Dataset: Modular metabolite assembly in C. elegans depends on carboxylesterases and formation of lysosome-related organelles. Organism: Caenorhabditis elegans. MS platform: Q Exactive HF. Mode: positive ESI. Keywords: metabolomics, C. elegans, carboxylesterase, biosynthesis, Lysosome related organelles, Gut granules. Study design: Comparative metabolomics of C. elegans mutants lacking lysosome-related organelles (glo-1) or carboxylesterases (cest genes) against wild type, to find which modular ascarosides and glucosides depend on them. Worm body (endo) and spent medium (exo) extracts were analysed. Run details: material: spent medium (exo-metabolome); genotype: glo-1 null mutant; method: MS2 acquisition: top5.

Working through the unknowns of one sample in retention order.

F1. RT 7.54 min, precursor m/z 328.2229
[116.0709,100] (C5H10NO2+)
[86.0970,62] (C5H12N+)
[185.1649,53] (C10H21N2O+)
[72.0814,51] (C4H10N+)
[70.0658,19] (C4H8N+)
[169.1337,16] (C9H17N2O+)
[215.1394,15] (C10H19N2O3+)
[84.0814,10] (C5H10N+)
[112.1124,9] (C7H14N+)
[213.1606,9] (C11H21N2O2+)
[98.9846,8]
[98.0969,8] (C6H12N+)
[211.0900,6]
[300.1529,5]
ID: [M+H]+ of C16H29N3O4; a weak lead is Leu-Val-Pro, CC(C)CC(N)C(=O)NC(C(=O)N1CCCC1C(=O)O)C(C)C or something close to it. Likely class: Carboxylic acids and derivatives. Estimated probability 0.52.
Chance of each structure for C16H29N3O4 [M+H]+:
Ile-Val-Pro, CCC(C)C(N)C(=O)NC(C(=O)N1CCCC1C(=O)O)C(C)C (10%)
Val-Ile-Pro, CCC(C)C(NC(=O)C(N)C(C)C)C(=O)N1CCCC1C(=O)O (8%)
Leu-Val-Pro, CC(C)CC(N)C(=O)NC(C(=O)N1CCCC1C(=O)O)C(C)C (6%)
Val-Leu-Pro, CC(C)CC(NC(=O)C(N)C(C)C)C(=O)N1CCCC1C(=O)O (4%)
none of these (72%)

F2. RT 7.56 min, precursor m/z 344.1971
[227.1389,100]
[181.1337,98] (C10H17N2O+)
[70.0658,90] (C4H8N+)
[182.0965,88] (C13H12N+)
[142.1228,85] (C8H16NO+)
[207.1130,57] (C11H15N2O2+)
[199.1077,33] (C9H15N2O3+)
[199.1238,32] (C13H15N2+)
[344.1976,28] (precursor)
[158.0599,24] (C10H8NO+)
[86.0970,18] (C5H12N+)
[156.0806,15] (C11H10N+)
[84.0814,15] (C5H10N+)
[72.0815,14] (C4H10N+)
ID: Ion C19H26N3O3+, likely [M+H]+ of C19H25N3O3; structure open. Estimated probability 0.89.

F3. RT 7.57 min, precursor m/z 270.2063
[62.0608,100] (C2H8NO+)
[252.1959,37]
[270.2065,19] (precursor)
[191.1432,13] (C13H19O+ (C2H9NO2 lost))
[107.0860,13] (C8H11+)
[173.1326,11] (C13H17+ (C2H11NO3 lost))
[81.0705,9] (C6H9+)
[133.1014,8] (C10H13+)
[95.0861,7] (C7H11+)
[163.1483,6] (C12H19+)
[149.1328,6] (C11H17+)
[135.1170,6] (C10H15+)
[57.0343,5] (C3H5O+)
[93.0704,5] (C7H9+)
ID: A weak lead: NAE 13:2;O, C15H27NO3, [M+H]+. Estimated probability 0.77.

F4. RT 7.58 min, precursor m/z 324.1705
[137.1075,100] (C8H13N2+)
[324.1712,55] (precursor)
[181.0761,33] (C12H9N2+)
[188.0708,15] (C11H10NO2+)
[146.0601,6] (C9H8NO+)
[195.1130,3]
[264.1153,2]
ID: Tentative composition C19H22N3O2+. Estimated probability 0.59.

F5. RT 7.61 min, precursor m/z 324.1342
[324.1345,100] (precursor)
[181.0760,64] (C12H9N2+)
[137.1074,47] (C8H13N2+)
[207.1129,18]
[188.0706,7] (C11H10NO2+)
[86.0971,6]
[84.0814,5] (C5H10N+)
[264.1155,3]
[70.0659,3] (C4H8N+)
[278.1373,3]
[128.0705,3] (C6H10NO2+)
[210.0766,2]
[195.1129,2]
[301.0589,2]
ID: Tentative composition C18H18N3O3+. Estimated probability 0.58.

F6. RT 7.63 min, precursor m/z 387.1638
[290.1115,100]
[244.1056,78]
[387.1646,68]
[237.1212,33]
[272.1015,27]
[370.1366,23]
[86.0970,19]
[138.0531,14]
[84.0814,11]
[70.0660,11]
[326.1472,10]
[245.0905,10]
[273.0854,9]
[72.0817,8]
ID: Low-mass fragments fit 86.0970 C5H12N+, 84.0814 C5H10N+. Often a marker: 86.0970 (leucine or isoleucine immonium); isomers are possible.

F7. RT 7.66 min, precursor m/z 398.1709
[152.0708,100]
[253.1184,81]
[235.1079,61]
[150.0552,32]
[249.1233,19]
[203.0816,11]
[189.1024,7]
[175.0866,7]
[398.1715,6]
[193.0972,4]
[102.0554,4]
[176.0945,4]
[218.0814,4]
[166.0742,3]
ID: Low-mass fragments fit 152.0708 C8H10NO2+, 150.0552 C8H8NO2+.

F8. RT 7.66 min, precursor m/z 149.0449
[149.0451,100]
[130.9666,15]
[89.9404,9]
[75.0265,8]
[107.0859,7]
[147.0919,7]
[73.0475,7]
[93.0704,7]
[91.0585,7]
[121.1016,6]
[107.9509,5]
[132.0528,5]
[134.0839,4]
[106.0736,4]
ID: Not annotated.

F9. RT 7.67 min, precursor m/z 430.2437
[216.1232,100] (C10H18NO4+)
[123.1171,30] (C9H15+)
[159.0653,15] (C7H11O4+)
[115.0393,8] (C5H7O3+)
[176.0918,5] (C7H14NO4+)
[81.0705,5] (C6H9+)
[242.1385,5]
[102.0918,5] (C5H12NO+)
[430.2445,4] (precursor)
[84.0813,4] (C5H10N+)
ID: [M+H]+ of C21H35NO8; a weak lead is COC(=O)CCC(=O)OCCN1C(C)(C)CC(OC(=O)CCC(=O)OC)CC1(C)C or something close to it. Likely class: Carboxylic acids and derivatives. Estimated probability 0.53.
Chance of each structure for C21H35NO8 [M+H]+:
COC(=O)CCC(=O)OCCN1C(C)(C)CC(OC(=O)CCC(=O)OC)CC1(C)C (46%)
none of these (54%)

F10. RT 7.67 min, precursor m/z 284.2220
[130.0654,100] (C9H8N+)
[62.0608,98] (C2H8NO+)
[266.2119,28] (C16H28NO2+ (H2O lost))
[121.1014,18] (C9H13+)
[95.0861,13] (C7H11+)
[187.1482,12] (C14H19+ (C2H11NO3 lost))
[170.0596,11]
[205.1586,9] (C14H21O+ (C2H9NO2 lost))
[107.0861,8] (C8H11+)
[86.0969,8] (C5H12N+)
[81.0702,8] (C6H9+)
[109.1017,7] (C8H13+)
[84.0813,7] (C5H10N+)
[284.2227,7] (precursor)
ID: A weak lead: NAE 14:2;O, C16H29NO3, [M+H]+. Estimated probability 0.55.

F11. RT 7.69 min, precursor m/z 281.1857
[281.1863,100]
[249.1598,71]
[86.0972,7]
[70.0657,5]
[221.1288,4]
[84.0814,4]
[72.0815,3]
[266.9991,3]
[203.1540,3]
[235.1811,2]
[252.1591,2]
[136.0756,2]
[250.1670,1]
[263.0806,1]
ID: Ion formula C15H25N2O3+; adduct and structure open.

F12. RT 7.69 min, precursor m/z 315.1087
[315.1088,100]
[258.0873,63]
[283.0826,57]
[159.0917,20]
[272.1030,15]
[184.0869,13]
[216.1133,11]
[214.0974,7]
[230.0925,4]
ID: Ion C15H15N4O4+, likely [M+H]+ of C15H14N4O4; structure open.

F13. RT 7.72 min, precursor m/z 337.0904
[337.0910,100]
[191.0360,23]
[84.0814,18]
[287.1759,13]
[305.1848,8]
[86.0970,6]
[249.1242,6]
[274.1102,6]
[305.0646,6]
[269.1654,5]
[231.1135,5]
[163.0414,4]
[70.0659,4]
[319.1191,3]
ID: Ion formula C15H14N4NaO4+; adduct and structure open. This ion alone may not settle the call.

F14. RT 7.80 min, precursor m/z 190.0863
[144.0809,100] (C10H10N+ (CH2O2 lost))
[172.0758,80] (C11H10NO+ (H2O lost))
[118.0654,27] (C8H8N+ (C3H4O2 lost))
[190.0864,16] (precursor)
[130.0654,4]
ID: [M+H]+ of C11H11NO2; best candidate, uncertain: 2-hydroxy-1-(1H-indol-3-yl)propan-1-one, CC(O)C(=O)c1c[nH]c2ccccc12. Estimated probability 0.51.
Chance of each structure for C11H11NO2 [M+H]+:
2-hydroxy-1-(1H-indol-3-yl)propan-1-one, CC(O)C(=O)c1c[nH]c2ccccc12 (51%)
none of these (49%)

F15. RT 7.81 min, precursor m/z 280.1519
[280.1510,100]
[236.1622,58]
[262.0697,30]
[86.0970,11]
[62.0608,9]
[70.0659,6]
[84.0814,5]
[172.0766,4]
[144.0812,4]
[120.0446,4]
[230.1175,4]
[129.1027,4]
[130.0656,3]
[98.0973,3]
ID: Losses from the precursor: CO2 to 236.1622. Low-mass fragments fit 129.1027 C6H13N2O+, 86.0970 C5H12N+, 84.0814 C5H10N+, 70.0659 C4H8N+, 62.0608 C2H8NO+. Often a marker: 86.0970 (leucine or isoleucine immonium); isomers are possible.
